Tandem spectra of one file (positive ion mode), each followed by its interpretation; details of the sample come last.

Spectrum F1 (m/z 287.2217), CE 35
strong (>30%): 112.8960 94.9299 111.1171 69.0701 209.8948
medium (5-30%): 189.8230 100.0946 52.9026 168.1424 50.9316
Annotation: Composition C16H31O4+; not identified further. This scan alone may not settle the call. Some main peaks are unassigned, so the spectrum may be mixed. RT 1030 s.

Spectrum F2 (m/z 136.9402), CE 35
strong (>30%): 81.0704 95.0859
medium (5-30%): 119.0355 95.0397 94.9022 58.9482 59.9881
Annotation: No annotation. The spectrum may be mixed. RT 1029 s.

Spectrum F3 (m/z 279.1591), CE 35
strong (>30%): 149.0239 [C8H5O3+]
medium (5-30%): 59.0495 [C3H7O+] 57.0703 [C4H9+] 103.0759 [C5H11O2+] 71.0860 [C5H11+] 219.0573 85.1015 [C6H13+]
weak (<5%): 201.0473 60.0528 104.0790 121.0287 121.0864
Annotation: C16H23O4+; most likely C16H22O4 as [M+H]+. No structure assigned. Estimated probability 0.86. RT 1033 s.
Candidates for C16H22O4 [M+H]+, with the chance of each: 0.16 Dibutyl phthalate, CCCCOC(=O)c1ccccc1C(=O)OCCCC; 0.08 Octyl hydrogen phthalate, CCCCCCCCOC(=O)c1ccccc1C(=O)O; 0.07 Diisobutyl phthalate, CC(C)COC(=O)c1ccccc1C(=O)OCC(C)C; 0.69 none of these

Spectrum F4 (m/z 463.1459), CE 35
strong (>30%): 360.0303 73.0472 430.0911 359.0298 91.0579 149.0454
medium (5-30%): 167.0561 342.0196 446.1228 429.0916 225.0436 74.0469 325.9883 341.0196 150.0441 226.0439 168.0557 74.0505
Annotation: Reads as siloxane background ion. Estimated probability 0.95. RT 1031 s.

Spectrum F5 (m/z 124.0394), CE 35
strong (>30%): 124.0398 [precursor] 80.0497 [C5H6N+ (loss of CO2)]
medium (5-30%): 96.0446 [C5H6NO+ (loss of CO)] 67.0104 65.0675 105.1404
Annotation: Tentatively nicotinic acid, O=C(O)c1cccnc1 (C6H5NO2, [M+H]+). Class: Pyridines and derivatives. Estimated probability 0.51. RT 1034 s.
Candidates for C6H5NO2 [M+H]+, with the chance of each: 0.51 nicotinic acid, O=C(O)c1cccnc1; 0.19 Isonicotinic acid, O=C(O)c1ccncc1; 0.30 none of these

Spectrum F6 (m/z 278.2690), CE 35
strong (>30%): 59.0495 [C3H7O+] 103.0759 [C5H11O2+] 57.0703 [C4H9+] 71.0860 [C5H11+]
medium (5-30%): 85.1017 [C6H13+] 149.0240 121.0865 [C5H13O3+] 219.0576
weak (<5%): 275.0993
Annotation: [M+NH4]+ of C15H32O3; a weak lead is 1-[2-(2-methoxyethoxy)ethoxy]decane, CCCCCCCCCCOCCOCCOC or something close to it. Estimated probability 0.52. RT 1029 s.
Candidates for C15H32O3 [M+NH4]+, with the chance of each: 0.52 1-[2-(2-methoxyethoxy)ethoxy]decane, CCCCCCCCCCOCCOCCOC; 0.04 2-(1-decoxypropan-2-yloxy)ethanol, CCCCCCCCCCOCC(C)OCCO; 0.44 none of these

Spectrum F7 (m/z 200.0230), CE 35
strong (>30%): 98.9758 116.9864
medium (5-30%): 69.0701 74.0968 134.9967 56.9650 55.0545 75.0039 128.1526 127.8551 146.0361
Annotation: Reads as inorganic or metal-containing ion. Estimated probability 0.80. RT 1034 s.

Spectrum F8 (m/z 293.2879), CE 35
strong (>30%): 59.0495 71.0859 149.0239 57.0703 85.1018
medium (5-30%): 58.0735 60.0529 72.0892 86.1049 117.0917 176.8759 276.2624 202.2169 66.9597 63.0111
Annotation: C16H38NO3+; most likely C16H34O3 as [M+NH4]+. No structure assigned. What was isolated is the M+1 isotope of that ion. Estimated probability 0.89. RT 1030 s.

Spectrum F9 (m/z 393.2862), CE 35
strong (>30%): 376.2610 [C21H34N3O3+ (loss of NH3)]
medium (5-30%): 112.8961 302.1880 301.9655 65.9782 131.8573 111.0675 [C4H7N4+] 62.0111 173.1317
Annotation: [M+NH4]+ of C21H33N3O3; a weak lead is CC(C)(C)C(=O)Nc1cc(NC(=O)C(C)(C)C)cc(NC(=O)C(C)(C)C)c1 or something close to it. Estimated probability 0.51. RT 1030 s.
Candidates for C21H33N3O3 [M+NH4]+, with the chance of each: 0.42 CC(C)(C)C(=O)Nc1cc(NC(=O)C(C)(C)C)cc(NC(=O)C(C)(C)C)c1; 0.58 none of these

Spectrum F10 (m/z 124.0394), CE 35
strong (>30%): 124.0399 [precursor] 80.0497 [C5H6N+ (loss of CO2)]
medium (5-30%): 96.0447 [C5H6NO+ (loss of CO)] 88.9731 53.0631
Annotation: Tentatively nicotinic acid, O=C(O)c1cccnc1 (C6H5NO2, [M+H]+). Class: Pyridines and derivatives. Estimated probability 0.51. RT 1029 s.
Candidates for C6H5NO2 [M+H]+, with the chance of each: 0.51 nicotinic acid, O=C(O)c1cccnc1; 0.18 Isonicotinic acid, O=C(O)c1ccncc1; 0.04 3H-dioxolo[3,4-b]pyridine, c1cnc2c(c1)COO2; 0.27 none of these

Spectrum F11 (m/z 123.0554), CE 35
strong (>30%): 123.0559 [precursor] 80.0498 [C5H6N+ (loss of HNCO)]
medium (5-30%): 102.9184 52.8968
Annotation: C6H7N2O+; most likely C6H6N2O as [M+H]+. No structure assigned. Estimated probability 0.83. RT 1032 s.
Candidates for C6H6N2O [M+H]+, with the chance of each: 0.49 Nicotinamide, NC(=O)c1cccnc1; 0.20 Isonicotinamide, NC(=O)c1ccncc1; 0.08 4H-pyrrolo[1,2-e][1,2,5]oxadiazine, C1=NOc2cccn2C1; 0.23 none of these

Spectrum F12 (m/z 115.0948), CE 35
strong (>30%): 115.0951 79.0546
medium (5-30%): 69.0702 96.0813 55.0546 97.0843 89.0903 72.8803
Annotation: Tentatively Caprolactam, OC1=NCCCCC1 (C6H11NO, [M+H]+). What was isolated is the M+1 isotope of that ion. Estimated probability 0.68. The spectrum may be mixed. RT 1030 s.

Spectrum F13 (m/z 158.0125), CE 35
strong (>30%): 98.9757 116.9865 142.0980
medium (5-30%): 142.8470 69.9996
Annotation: Reads as inorganic or metal-containing ion. Estimated probability 0.65. RT 1030 s.

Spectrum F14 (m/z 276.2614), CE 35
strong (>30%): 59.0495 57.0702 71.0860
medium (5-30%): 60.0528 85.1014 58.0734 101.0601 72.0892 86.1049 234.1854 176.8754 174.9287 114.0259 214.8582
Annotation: C16H35O3+; most likely C16H34O3 as [M+H]+. No structure assigned. What was isolated is the M+1 isotope of that ion. Estimated probability 0.92. RT 1031 s.

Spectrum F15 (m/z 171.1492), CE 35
strong (>30%): 72.0448 [C3H6NO+ (loss of C6H13N)] 89.0712 [C3H9N2O+ (loss of C6H10)] 149.9939 171.1495 [precursor]
medium (5-30%): 150.0008 55.0545 [C4H7+] 149.9716 149.9863 94.9299 150.0082 83.0859 [C6H11+ (loss of C3H8N2O)]
Annotation: C9H19N2O+; most likely C9H18N2O as [M+H]+. No structure assigned. This scan alone may not settle the call. Estimated probability 0.90. RT 1032 s.
Candidates for C9H18N2O [M+H]+, with the chance of each: 0.37 3-Cyclohexyl-1,1-dimethylurea, CN(C)C(=O)NC1CCCCC1; 0.06 N,N,4,4,6-pentamethyl-5,6-dihydro-1,3-oxazin-2-amine, CC1CC(C)(C)N=C(N(C)C)O1; 0.57 none of these

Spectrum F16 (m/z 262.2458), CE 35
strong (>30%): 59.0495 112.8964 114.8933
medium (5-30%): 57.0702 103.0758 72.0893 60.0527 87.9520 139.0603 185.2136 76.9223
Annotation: Composition C15H33O3+; not identified further. What was isolated is the M+1 isotope of that ion. RT 1033 s.

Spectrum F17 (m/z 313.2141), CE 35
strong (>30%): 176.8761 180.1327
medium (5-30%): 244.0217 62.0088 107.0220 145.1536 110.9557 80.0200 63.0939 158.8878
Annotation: Composition C16H34KO3+; not identified further. Another ion of the same compound would help confirm this. Some main peaks are unassigned, so the spectrum may be mixed. RT 1030 s.

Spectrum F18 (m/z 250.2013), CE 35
strong (>30%): 57.0339 [C3H5O+] 59.0495 [C3H7O+]
medium (5-30%): 176.8758 157.1231 [C9H17O2+ (loss of C3H11NO2)] 115.0758 [C6H11O2+] 99.0808 [C6H11O+] 141.9630 162.9746 81.9669 144.9163
Annotation: Ion formula probably C12H28NO4+. Estimated probability 0.67. RT 1029 s.
Candidates for C12H24O4 [M+NH4]+, with the chance of each: 0.31 C=CCOCC(C)OCC(C)OCC(C)O; 0.05 2-[2-(2-prop-2-enoxypropoxy)propoxy]propan-1-ol, C=CCOC(C)COC(C)COC(C)CO; 0.64 none of these

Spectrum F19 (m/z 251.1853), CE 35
strong (>30%): 59.0495 [C3H7O+]
medium (5-30%): 176.8759 57.0338 [C3H5O+] 57.9131 168.1895 50.0254
Annotation: Tentatively Tetrapropylene glycol, CC(O)COC(C)COC(C)COC(C)CO (C12H26O5, [M+H]+). Estimated probability 0.53. RT 1030 s.
Candidates for C12H26O5 [M+H]+, with the chance of each: 0.53 Tetrapropylene glycol, CC(O)COC(C)COC(C)COC(C)CO; 0.06 CC(O)COC(C)COCC(C)OCC(C)O; 0.05 1-[2-[2-(2-hydroxypropoxy)propoxy]propoxy]propan-2-ol, CC(O)COCC(C)OCC(C)OCC(C)O; 0.05 CC(O)COCC(C)OC(C)COCC(C)O; 0.05 3-[3-[3-(3-hydroxypropoxy)propoxy]propoxy]propan-1-ol, OCCCOCCCOCCCOCCCO; 0.26 none of these

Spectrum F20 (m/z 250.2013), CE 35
strong (>30%): 57.0339 [C3H5O+] 59.0496 [C3H7O+]
medium (5-30%): 176.8759 157.1229 [C9H17O2+ (loss of C3H11NO2)] 149.9977 149.9750 149.9830 150.0046 94.9300 150.0339
Annotation: C12H28NO4+; most likely C12H24O4 as [M+NH4]+. No structure assigned. This scan alone may not settle the call. Estimated probability 0.89. RT 1034 s.

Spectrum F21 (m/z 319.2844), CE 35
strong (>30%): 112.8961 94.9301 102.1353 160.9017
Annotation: Ion formula probably C18H39O4+. Another ion of the same compound would help confirm this. Some main peaks are unassigned, so the spectrum may be mixed. RT 1032 s.

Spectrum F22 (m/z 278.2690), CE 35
strong (>30%): 59.0495 [C3H7O+] 103.0759 [C5H11O2+] 57.0703 [C4H9+] 71.0859 [C5H11+]
medium (5-30%): 85.1016 [C6H13+] 149.0239 121.0864 [C5H13O3+]
weak (<5%): 219.0574 83.0859
Annotation: [M+NH4]+ of C15H32O3; a weak lead is 1-[2-(2-methoxyethoxy)ethoxy]decane, CCCCCCCCCCOCCOCCOC or something close to it. Estimated probability 0.52. RT 1035 s.
Candidates for C15H32O3 [M+NH4]+, with the chance of each: 0.52 1-[2-(2-methoxyethoxy)ethoxy]decane, CCCCCCCCCCOCCOCCOC; 0.04 2-(1-decoxypropan-2-yloxy)ethanol, CCCCCCCCCCOCC(C)OCCO; 0.44 none of these

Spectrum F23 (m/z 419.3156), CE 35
strong (>30%): 149.0239 71.0859 85.1017 57.0702
medium (5-30%): 112.8960 408.6530 92.9928 302.1259 167.0350 157.9889 176.8751
Annotation: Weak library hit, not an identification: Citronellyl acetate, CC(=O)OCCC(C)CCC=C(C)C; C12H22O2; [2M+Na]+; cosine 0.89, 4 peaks. Candidate ion formulas, none certain: C26H43O4+ 0.85. If C26H43O4+: peaks explained: 167.0350 C8H7O4+, 149.0239 C8H5O3+, 85.1017 C6H13+, 71.0859 C5H11+, 57.0702 C4H9+. RT 1033 s.

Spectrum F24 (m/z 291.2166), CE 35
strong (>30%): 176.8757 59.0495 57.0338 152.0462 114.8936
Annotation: Ion formula probably C15H31O5+. RT 1032 s.

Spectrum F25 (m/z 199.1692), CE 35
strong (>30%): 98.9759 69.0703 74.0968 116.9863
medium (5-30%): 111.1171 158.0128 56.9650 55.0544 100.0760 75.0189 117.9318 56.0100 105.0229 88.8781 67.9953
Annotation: Ion formula probably C12H23O2+. Some main peaks are unassigned, so the spectrum may be mixed. RT 1034 s.

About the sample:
Sample origin: Vibrio cholerae
Instrument: Thermo Fusion Orbitrap
Method: hilic pos
Material: bacterial cells
Strain: N16961 background
Sample: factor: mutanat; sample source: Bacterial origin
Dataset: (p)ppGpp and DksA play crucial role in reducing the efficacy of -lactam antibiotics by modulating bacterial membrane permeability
